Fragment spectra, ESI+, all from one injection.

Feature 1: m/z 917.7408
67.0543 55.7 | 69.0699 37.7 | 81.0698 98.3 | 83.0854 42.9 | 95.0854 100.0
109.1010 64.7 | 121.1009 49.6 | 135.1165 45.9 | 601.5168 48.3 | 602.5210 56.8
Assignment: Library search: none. Formula: undetermined. Fragments with one fitting formula: 135.1165 C10H15+, 121.1009 C9H13+, 109.1010 C8H13+, 95.0854 C7H11+, 83.0854 C6H11+, 81.0698 C6H9+, 69.0699 C5H9+, 67.0543 C5H7+. The spectrum may be mixed. tR 23.3 min. CE 27.5.

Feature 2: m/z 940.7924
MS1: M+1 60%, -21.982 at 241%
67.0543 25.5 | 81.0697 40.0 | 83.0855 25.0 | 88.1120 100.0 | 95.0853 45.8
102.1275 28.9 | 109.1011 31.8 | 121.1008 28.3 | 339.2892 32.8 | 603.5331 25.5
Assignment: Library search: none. Formula: undetermined. Fragments with one fitting formula: 121.1008 C9H13+, 109.1011 C8H13+, 102.1275 C6H16N+, 95.0853 C7H11+, 88.1120 C5H14N+, 83.0855 C6H11+, 81.0697 C6H9+, 67.0543 C5H7+. tR 23.3 min. CE 27.5.

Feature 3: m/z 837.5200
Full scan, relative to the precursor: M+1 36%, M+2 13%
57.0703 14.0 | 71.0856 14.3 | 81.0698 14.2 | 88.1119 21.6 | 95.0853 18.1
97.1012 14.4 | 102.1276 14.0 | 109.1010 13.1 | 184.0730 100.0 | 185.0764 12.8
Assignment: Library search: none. Formula: undetermined. Fragments with one fitting formula: 109.1010 C8H13+, 102.1276 C6H16N+, 97.1012 C7H13+, 95.0853 C7H11+, 88.1119 C5H14N+, 81.0698 C6H9+, 71.0856 C5H11+, 57.0703 C4H9+. tR 23.3 min. CE 27.5.

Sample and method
Acquired on: Thermo Q Exactive Orbitrap
Run details: method: positive mode; run type: pooled QC; sample source: Heart; genotype: WT; treatment: Control Diet; material: Heart
Title: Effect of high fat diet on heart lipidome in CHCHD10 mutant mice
